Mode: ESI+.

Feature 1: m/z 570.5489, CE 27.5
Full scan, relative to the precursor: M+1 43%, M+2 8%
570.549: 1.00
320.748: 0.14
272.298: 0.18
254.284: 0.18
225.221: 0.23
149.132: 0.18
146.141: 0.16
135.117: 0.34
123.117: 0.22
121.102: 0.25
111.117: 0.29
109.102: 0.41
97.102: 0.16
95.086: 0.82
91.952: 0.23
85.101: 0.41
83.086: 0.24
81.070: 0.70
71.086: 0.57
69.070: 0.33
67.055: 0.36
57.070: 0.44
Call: Fragments with one fitting formula: 146.141 C5H16N5+, 135.117 C10H15+, 123.117 C9H15+, 121.102 C9H13+, 111.117 C8H15+, 109.102 C8H13+, 97.102 C7H13+, 95.086 C7H11+, 85.101 C6H13+, 83.086 C6H11+, 81.070 C6H9+, 71.086 C5H11+, 69.070 C5H9+, 67.055 C5H7+, 57.070 C4H9+. Ranked ion formulas (unconfirmed): C35H72NO4+, score 0.44. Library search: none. RT = 814 s

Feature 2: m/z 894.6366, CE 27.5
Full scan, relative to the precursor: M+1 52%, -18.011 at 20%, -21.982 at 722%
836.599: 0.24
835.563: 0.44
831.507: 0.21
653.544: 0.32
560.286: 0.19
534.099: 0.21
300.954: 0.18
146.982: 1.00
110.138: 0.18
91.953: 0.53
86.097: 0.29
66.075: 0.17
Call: Likely the lipid PC O-44:8 (C52H90NO7P, [M+Na]+). Another ion of the same compound would help confirm this. RT = 818 s.
Fragment ions: 86.097: C5H12N+ | 146.982: C2H5NaO4P+ | 835.563: C49H81NaO7P+ (C3H9N lost)

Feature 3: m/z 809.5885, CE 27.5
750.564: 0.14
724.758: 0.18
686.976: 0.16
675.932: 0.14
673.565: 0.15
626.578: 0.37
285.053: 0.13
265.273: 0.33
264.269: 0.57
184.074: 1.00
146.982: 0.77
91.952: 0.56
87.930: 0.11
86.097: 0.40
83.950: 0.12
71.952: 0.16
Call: Ion formula probably C46H83NO8P+. The selected precursor is its M+1 isotope peak. The spectrum may be mixed. RT = 808 s

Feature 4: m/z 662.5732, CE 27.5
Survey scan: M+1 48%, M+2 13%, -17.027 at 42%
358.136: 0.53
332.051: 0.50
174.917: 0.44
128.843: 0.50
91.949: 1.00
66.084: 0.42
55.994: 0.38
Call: Ion formula probably C41H76NO5+. Another ion of the same compound would help confirm this. Much of the strong signal is not assigned to this ion. RT = 805 s

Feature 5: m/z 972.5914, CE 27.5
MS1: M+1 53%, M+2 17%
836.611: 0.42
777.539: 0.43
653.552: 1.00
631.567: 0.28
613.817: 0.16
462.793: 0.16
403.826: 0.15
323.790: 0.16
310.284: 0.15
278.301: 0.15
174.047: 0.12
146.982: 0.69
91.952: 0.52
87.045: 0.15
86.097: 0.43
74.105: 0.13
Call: Fragments with one fitting formula: 87.045 C4H7O2+, 86.097 C5H12N+. Possible markers: 86.097 (leucine or isoleucine immonium). No confident formula. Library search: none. RT = 822 s

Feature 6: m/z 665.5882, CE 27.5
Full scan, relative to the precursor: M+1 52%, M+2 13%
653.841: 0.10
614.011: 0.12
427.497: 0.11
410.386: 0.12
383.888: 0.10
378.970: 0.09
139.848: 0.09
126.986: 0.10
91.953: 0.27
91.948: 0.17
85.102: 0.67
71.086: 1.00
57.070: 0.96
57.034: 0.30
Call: Fragments with one fitting formula: 85.102 C6H13+, 71.086 C5H11+, 57.070 C4H9+, 57.034 C3H5O+. Ranked ion formulas (unconfirmed): C45H77O3+, score 0.43. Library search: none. RT = 817 s

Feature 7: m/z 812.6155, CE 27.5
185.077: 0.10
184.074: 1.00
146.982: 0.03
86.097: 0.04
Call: Ion C46H87NO8P+, likely [M+H]+ of C46H86NO8P; structure open. Likely class: Glycerophospholipids. The spectrum may be mixed. RT = 805 s.
Fragment ions: 86.097: C5H12N+ | 184.074: C5H15NO4P+

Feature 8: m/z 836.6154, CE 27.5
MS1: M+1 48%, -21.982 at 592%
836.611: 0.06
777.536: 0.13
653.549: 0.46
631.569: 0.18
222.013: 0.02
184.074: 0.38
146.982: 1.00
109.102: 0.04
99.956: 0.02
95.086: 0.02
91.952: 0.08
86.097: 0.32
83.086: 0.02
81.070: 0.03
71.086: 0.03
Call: Ion C46H88NNaO8P+, likely [M+Na]+ of C46H88NO8P; structure open. RT = 807 s.
Fragment ions: 86.097: C5H12N+ | 146.982: C2H5NaO4P+ | 836.611: C46H88NNaO8P+ precursor

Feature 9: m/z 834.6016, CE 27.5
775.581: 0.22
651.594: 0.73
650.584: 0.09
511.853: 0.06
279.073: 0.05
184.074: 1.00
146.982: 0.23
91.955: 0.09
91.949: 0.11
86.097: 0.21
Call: Ion C48H85NO8P+, likely [M+H]+ of C48H84NO8P; structure open. This scan alone may not settle the call. The spectrum may be mixed. RT = 808 s.
Fragment ions: 86.097: C5H12N+ | 184.074: C5H15NO4P+ | 651.594: C41H79O5+ (C7H6NO3P lost)

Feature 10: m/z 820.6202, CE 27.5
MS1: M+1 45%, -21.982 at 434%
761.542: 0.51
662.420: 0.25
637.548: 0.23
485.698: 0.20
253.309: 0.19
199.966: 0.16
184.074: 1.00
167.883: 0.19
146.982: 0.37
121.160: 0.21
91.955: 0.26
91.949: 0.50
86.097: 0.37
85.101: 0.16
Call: Likely the lipid PC O-40:6 (C48H86NO7P, [M+H]+). Much of the strong signal is not assigned to this ion. RT = 805 s

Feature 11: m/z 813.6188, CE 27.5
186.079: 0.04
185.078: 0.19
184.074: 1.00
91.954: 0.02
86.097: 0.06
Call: Likely the lipid PC 38:3 (C46H86NO8P, [M+H]+). The selected precursor is its M+1 isotope peak. The spectrum may be mixed. RT = 805 s

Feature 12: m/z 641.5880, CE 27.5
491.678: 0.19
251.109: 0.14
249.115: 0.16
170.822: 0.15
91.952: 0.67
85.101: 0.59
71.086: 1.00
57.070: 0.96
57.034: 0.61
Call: Fragments with one fitting formula: 85.101 C6H13+, 71.086 C5H11+, 57.070 C4H9+, 57.034 C3H5O+. No confident formula. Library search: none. The spectrum may be mixed. RT = 808 s

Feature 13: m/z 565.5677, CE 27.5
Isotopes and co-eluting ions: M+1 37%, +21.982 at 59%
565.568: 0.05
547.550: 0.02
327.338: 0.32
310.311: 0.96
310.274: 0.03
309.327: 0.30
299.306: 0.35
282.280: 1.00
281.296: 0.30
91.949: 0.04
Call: [M+H]+ of C36H72N2O2; probably N-[2-(hexadecanoylamino)ethyl]octadecanamide, CCCCCCCCCCCCCCCCCC(=O)NCCNC(=O)CCCCCCCCCCCCCCC or a near isomer. Likely class: Fatty Acyls. RT = 821 s.
Possible structures for C36H72N2O2 [M+H]+ (probability): N-[2-(hexadecanoylamino)ethyl]octadecanamide, CCCCCCCCCCCCCCCCCC(=O)NCCNC(=O)CCCCCCCCCCCCCCC, p=73% | none of these, p=27%
Fragment ions: 281.296: C18H37N2+ | 282.280: C18H36NO+ | 299.306: C18H39N2O+ | 309.327: C20H41N2+ | 310.311: C20H40NO+ | 327.338: C20H43N2O+ | 565.568: C36H73N2O2+ precursor

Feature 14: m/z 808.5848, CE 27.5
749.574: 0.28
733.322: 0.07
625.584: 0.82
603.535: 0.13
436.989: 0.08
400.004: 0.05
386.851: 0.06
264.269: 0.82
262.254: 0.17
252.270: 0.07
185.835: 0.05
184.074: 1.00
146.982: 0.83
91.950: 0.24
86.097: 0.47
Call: Ion C46H83NO8P+, likely [M+H]+ of C46H82NO8P; structure open. Likely class: Glycerophospholipids. The spectrum may be mixed. RT = 807 s.
Fragment ions: 86.097: C5H12N+ | 184.074: C5H15NO4P+ | 252.270: C17H34N+ | 262.254: C18H32N+ | 264.269: C18H34N+ | 603.535: C39H71O4+

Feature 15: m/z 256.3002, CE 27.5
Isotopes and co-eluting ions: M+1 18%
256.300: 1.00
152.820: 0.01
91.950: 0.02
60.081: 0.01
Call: Ion formula probably C17H38N+. RT = 814 s

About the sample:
Sample origin: Mus musculus
MS platform: Thermo Q Exactive Orbitrap
Sample: treatment: dimethyl fumarate; medium: control diet; material: blood plasma; chromatography: Reversed phase; Thermo Acclaim C30 (150 x 2.1mm,3um); diet: ctrl; sample source: Plasma
Study: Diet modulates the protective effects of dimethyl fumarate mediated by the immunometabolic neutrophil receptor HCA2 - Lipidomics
